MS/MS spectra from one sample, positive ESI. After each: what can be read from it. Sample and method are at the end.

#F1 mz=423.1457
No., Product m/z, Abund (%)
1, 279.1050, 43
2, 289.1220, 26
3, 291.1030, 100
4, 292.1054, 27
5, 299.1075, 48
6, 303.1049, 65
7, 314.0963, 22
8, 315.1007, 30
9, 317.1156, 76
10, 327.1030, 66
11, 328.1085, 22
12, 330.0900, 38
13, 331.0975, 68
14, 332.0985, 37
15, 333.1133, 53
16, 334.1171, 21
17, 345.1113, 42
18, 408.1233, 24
C24H23O7+; most likely C24H22O7 as [M+H]+. No structure assigned. Confidence 0.73. RT 219 s.
Annotated peaks: 289.1220 C20H17O2+ (loss of C4H6O5); 291.1030 C19H15O3+ (loss of C5H8O4); 299.1075 C21H15O2+ (loss of C3H8O5); 303.1049 C20H15O3+ (loss of C4H8O4); 315.1007 C21H15O3+ (loss of C3H8O4); 317.1156 C21H17O3+ (loss of C3H6O4); 327.1030 C22H15O3+ (loss of C2H8O4); 331.0975 C21H15O4+ (loss of C3H8O3); 333.1133 C21H17O4+ (loss of C3H6O3); 345.1113 C22H17O4+ (loss of C2H6O3)

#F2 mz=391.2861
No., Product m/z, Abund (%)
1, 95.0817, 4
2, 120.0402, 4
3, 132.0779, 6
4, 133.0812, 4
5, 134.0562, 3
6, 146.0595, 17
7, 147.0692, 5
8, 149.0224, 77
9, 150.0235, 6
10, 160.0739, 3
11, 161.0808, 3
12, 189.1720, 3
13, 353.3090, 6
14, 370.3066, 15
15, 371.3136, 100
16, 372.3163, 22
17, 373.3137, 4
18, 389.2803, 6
Ion formula probably C24H39O4+. Some main peaks are unassigned, so the spectrum may be mixed. RT 366 s.

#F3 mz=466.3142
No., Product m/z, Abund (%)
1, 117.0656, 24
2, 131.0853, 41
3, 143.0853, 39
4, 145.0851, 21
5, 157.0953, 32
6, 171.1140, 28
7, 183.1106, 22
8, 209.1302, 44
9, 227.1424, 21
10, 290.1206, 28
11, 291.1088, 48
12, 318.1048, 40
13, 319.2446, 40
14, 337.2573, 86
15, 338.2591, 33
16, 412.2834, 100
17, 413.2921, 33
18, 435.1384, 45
Ion formula probably C26H44NO6+. Class: Steroids and steroid derivatives. Confidence 0.58. RT 184 s.
Annotated peaks: 131.0853 C10H11+; 143.0853 C11H11+; 145.0851 C7H13O3+; 209.1302 C16H17+; 227.1424 C16H19O+; 337.2573 C17H37O6+ (loss of C9H7N); 412.2834 C26H38NO3+ (loss of 3 H2O); 413.2921 C23H41O6+ (loss of C3H3N)

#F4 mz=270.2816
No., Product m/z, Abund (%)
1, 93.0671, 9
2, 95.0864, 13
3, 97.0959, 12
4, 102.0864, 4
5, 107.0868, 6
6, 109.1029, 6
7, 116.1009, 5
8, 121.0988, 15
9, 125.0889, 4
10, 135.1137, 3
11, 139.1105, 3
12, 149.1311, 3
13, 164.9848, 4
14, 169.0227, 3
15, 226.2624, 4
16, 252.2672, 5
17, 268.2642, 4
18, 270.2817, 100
No formula scored well. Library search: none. RT 322 s.

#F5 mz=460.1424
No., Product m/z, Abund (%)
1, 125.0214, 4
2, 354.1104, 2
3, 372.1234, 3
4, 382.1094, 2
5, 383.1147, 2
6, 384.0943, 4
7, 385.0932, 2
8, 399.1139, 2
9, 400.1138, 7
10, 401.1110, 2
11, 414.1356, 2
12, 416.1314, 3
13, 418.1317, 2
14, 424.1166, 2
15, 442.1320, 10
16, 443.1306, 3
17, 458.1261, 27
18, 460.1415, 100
Ion formula probably C26H22NO7+. RT 102 s.

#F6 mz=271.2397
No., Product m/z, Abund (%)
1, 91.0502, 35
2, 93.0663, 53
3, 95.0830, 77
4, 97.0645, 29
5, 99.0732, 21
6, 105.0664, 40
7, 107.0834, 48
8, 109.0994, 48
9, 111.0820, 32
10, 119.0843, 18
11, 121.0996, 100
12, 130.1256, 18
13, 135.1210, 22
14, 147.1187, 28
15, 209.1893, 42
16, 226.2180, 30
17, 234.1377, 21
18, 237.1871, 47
Mass differences fit CH3NO to 226.2180. Fragments with one fitting formula: 111.0820 C7H11O+. No formula scored well. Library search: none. RT 174 s.

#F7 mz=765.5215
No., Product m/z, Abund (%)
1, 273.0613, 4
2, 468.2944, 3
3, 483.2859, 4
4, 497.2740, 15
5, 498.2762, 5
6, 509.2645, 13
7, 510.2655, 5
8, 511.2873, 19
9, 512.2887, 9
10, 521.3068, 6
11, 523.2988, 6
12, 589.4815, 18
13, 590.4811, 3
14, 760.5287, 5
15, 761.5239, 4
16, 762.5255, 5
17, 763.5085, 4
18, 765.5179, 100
Mass differences fit C6H8O6 to 589.4815. No formula scored well. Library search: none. RT 405 s.

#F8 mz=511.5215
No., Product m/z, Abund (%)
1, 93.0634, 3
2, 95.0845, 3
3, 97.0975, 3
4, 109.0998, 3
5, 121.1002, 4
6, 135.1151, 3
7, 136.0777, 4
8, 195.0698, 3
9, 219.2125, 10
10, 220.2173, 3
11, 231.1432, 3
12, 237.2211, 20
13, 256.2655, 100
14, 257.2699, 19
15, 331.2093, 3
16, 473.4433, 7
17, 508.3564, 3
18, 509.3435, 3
Possibly a dimer of the ion at 256.2655. Ranked ion formulas (unconfirmed): C32H67N2O2+ (64% of fragment height). If right, neutral C32H66N2O2, [M+H]+. Under C32H67N2O2+: main product ions: 256.2655 C16H34NO+, 237.2211 C16H29O+, 219.2125 C16H27+. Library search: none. RT 313 s.

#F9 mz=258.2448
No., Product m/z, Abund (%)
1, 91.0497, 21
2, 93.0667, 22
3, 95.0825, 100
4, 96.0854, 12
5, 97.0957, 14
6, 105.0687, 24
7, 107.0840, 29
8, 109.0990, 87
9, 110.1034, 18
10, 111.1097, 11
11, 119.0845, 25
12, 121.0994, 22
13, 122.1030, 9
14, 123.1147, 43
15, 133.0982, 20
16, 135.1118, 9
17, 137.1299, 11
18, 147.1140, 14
Ion formula probably C15H32NO2+. Some main peaks are unassigned, so the spectrum may be mixed. RT 209 s.

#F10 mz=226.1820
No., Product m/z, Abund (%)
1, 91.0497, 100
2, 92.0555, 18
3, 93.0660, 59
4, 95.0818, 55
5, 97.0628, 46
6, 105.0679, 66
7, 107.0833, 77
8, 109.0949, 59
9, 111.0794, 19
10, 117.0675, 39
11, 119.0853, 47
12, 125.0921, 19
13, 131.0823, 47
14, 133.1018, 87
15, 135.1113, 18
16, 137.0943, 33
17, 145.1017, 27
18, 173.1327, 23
Ion formula probably C13H24NO2+. Some main peaks are unassigned, so the spectrum may be mixed. RT 164 s.

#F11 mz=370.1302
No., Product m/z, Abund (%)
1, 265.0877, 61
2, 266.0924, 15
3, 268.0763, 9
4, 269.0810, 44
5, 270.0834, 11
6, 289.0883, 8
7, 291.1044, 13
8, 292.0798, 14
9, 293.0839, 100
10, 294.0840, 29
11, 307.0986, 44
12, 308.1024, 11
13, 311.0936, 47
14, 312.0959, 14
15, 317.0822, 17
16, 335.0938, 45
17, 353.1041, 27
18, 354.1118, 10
C20H20NO6+; most likely C20H19NO6 as [M+H]+. No structure assigned. Confidence 0.89. RT 115 s.
Annotated peaks: 265.0877 C17H13O3+ (loss of C3H7NO3); 268.0763 C19H10NO+ (loss of CH10O5); 269.0810 C16H13O4+ (loss of C4H7NO2); 289.0883 C19H13O3+ (loss of CH7NO3); 291.1044 C19H15O3+ (loss of CH5NO3); 292.0798 C14H14NO6+ (loss of C6H6); 293.0839 C18H13O4+ (loss of C2H7NO2); 307.0986 C19H15O4+ (loss of CH5NO2); 311.0936 C18H15O5+ (loss of C2H5NO); 317.0822 C20H13O4+ (loss of 2 H2O + NH3); 335.0938 C20H15O5+ (loss of H2O + NH3); 353.1041 C20H17O6+ (loss of NH3)

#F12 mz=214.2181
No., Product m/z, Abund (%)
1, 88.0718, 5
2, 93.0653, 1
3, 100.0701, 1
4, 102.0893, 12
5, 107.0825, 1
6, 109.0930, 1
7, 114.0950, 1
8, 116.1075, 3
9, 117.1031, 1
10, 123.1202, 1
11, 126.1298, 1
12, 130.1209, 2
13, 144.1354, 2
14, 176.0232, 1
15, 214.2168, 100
The ion is C13H28NO+. This scan alone may not settle the call. RT 257 s.

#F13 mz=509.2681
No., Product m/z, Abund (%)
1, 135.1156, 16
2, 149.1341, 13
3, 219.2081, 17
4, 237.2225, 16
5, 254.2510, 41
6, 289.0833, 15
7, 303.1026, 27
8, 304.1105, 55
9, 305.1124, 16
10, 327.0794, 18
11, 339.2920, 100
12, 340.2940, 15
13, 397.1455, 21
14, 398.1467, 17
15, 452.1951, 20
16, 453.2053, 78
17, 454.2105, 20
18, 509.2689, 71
Mass differences fit C4H8 to 453.2053. Fragments with one fitting formula: 149.1341 C11H17+. No formula scored well. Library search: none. RT 288 s.

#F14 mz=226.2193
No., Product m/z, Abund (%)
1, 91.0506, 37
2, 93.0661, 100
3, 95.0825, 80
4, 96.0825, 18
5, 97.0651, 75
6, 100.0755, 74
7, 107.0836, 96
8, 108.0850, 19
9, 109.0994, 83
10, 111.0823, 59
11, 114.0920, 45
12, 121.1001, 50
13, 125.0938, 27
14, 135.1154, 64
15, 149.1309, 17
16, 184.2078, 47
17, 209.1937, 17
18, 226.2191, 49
Ion formula probably C14H28NO+. Confidence 0.55. RT 185 s.
Annotated peaks: 96.0825 C6H10N+ (loss of C8H18O); 97.0651 C6H9O+ (loss of C8H19N); 100.0755 C5H10NO+ (loss of C9H18); 107.0836 C8H11+ (loss of C6H17NO); 109.0994 C8H13+ (loss of C6H15NO); 111.0823 C7H11O+ (loss of C7H17N); 114.0920 C6H12NO+ (loss of C8H16); 121.1001 C9H13+ (loss of C5H15NO); 149.1309 C11H17+ (loss of C3H11NO); 184.2078 C12H26N+ (loss of C2H2O); 226.2191 precursor

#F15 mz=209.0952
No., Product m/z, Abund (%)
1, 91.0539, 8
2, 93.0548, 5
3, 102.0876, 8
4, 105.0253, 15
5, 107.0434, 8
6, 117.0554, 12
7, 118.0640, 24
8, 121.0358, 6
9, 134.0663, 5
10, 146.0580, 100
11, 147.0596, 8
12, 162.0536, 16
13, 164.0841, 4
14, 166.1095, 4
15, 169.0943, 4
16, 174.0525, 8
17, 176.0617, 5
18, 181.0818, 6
Ranked ion formulas (unconfirmed): C8H18O4P+ (43% of fragment height). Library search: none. RT 49 s.

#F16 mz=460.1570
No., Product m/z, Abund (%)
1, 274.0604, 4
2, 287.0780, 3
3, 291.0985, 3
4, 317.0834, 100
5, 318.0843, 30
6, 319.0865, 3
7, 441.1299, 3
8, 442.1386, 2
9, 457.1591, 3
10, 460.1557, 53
Ranked ion formulas (unconfirmed): C22H26N3O6S+ (86% of fragment height). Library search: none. RT 171 s.

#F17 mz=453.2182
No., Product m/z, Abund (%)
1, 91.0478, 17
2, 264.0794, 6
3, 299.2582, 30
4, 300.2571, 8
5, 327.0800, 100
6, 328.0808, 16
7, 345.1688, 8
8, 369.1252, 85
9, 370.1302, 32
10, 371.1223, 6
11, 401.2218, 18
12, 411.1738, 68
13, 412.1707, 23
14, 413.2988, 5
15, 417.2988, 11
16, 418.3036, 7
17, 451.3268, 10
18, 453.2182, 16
No formula scored well. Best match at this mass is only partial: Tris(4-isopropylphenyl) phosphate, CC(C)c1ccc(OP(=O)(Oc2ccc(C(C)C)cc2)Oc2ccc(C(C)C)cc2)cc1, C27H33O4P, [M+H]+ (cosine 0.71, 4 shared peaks). RT 346 s.

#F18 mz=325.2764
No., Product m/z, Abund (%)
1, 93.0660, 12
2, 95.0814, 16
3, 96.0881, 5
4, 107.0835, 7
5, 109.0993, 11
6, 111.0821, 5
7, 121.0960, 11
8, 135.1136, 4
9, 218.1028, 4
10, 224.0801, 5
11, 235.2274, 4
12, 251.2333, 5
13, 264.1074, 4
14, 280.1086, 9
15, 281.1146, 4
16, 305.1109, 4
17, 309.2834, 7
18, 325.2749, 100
Ion formula probably C20H37O3+. This scan alone may not settle the call. RT 306 s.

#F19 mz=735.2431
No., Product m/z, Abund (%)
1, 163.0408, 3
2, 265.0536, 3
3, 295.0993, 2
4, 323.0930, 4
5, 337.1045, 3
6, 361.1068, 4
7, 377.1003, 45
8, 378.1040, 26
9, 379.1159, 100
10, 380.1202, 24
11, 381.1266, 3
Ranked ion formulas (unconfirmed): C31H43O20+ (98% of fragment height). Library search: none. RT 134 s.

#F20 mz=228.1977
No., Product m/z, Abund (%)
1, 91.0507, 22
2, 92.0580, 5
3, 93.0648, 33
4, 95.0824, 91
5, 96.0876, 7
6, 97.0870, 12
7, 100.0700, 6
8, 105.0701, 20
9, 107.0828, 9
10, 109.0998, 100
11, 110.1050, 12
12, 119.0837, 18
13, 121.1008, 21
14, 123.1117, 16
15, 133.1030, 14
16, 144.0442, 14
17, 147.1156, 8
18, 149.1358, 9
Ion formula probably C13H26NO2+. Some main peaks are unassigned, so the spectrum may be mixed. RT 176 s.

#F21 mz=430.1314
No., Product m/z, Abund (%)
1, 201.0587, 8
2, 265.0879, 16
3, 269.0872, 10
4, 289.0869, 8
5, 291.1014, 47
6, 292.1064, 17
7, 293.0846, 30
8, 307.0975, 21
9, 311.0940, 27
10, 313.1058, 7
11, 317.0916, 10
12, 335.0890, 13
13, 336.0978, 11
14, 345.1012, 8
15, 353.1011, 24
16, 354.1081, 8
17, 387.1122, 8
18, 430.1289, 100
Ranked ion formulas (unconfirmed): C25H20NO6+ (100% of fragment height). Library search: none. RT 112 s.

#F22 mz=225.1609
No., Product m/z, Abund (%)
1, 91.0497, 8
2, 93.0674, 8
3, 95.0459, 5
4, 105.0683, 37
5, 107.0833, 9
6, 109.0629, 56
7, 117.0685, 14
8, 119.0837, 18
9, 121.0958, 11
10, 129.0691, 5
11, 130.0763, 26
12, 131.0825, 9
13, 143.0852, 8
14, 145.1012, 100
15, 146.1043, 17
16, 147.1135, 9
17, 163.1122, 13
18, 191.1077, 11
Ion formula probably C12H21N2O2+. Confidence 0.53. RT 118 s.
Annotated peaks: 91.0497 C2H7N2O2+ (loss of C10H14); 93.0674 C2H9N2O2+ (loss of C10H12); 105.0683 C8H9+ (loss of C4H12N2O2); 107.0833 C3H11N2O2+ (loss of C9H10); 109.0629 C7H9O+ (loss of C5H12N2O); 117.0685 C9H9+ (loss of C3H12N2O2); 119.0837 C9H11+ (loss of C3H10N2O2); 121.0958 C4H13N2O2+ (loss of C8H8); 129.0691 C10H9+ (loss of C2H12N2O2); 143.0852 C11H11+ (loss of CH10N2O2); 145.1012 C11H13+ (loss of CH8N2O2); 147.1135 C6H15N2O2+ (loss of C6H6); 163.1122 C11H15O+ (loss of CH6N2O)

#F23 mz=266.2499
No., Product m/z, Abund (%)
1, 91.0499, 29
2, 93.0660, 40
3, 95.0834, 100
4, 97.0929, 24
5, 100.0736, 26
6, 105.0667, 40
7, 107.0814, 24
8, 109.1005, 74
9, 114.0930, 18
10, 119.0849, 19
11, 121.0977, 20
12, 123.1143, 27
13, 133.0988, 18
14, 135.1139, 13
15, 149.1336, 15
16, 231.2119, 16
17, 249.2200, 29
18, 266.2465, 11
The ion is C17H32NO+. Some main peaks are unassigned, so the spectrum may be mixed. RT 215 s.

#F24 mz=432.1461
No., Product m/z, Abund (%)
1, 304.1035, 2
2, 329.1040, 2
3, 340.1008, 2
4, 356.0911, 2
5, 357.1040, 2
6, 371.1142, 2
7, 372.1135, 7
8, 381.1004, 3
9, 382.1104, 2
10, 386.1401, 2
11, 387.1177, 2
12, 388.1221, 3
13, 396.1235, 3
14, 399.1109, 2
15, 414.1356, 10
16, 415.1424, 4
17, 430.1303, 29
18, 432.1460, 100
Mass differences fit H2O to 414.1356, 2 H2O to 396.1235. Ranked ion formulas (unconfirmed): C17H26N3O8S+ (100% of fragment height). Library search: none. RT 108 s.

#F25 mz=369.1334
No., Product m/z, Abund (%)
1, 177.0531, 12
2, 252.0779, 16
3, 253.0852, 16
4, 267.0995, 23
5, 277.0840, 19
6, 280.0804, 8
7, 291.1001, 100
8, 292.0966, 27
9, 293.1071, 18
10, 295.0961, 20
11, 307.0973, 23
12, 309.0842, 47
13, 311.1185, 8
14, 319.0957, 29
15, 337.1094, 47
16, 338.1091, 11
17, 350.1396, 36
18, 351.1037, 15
C21H21O6+; most likely C21H20O6 as [M+H]+. No structure assigned. This scan alone may not settle the call. Confidence 0.87. RT 141 s.
Annotated peaks: 177.0531 C10H9O3+ (loss of C11H12O3); 253.0852 C16H13O3+ (loss of C5H8O3); 267.0995 C17H15O3+ (loss of C4H6O3); 277.0840 C18H13O3+ (loss of C3H8O3); 291.1001 C19H15O3+ (loss of C2H6O3); 295.0961 C18H15O4+ (loss of C3H6O2); 307.0973 C19H15O4+ (loss of C2H6O2); 319.0957 C20H15O4+ (loss of CH6O2); 337.1094 C20H17O5+ (loss of CH4O)

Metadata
Sample origin: Streptomyces sp. QL37
Acquired on: microTOF LC
Preparation in this study: Culture extracts diluted 1:10 and analysed by microTOF LC-MS; media controls diluted 1:10 or 1:100.
Sample metadata: medium: R5 medium; genotype: wild type; treatment: rhamnose
Title: Streptomyces species QL37 standards
Keywords: standards, pure compounds
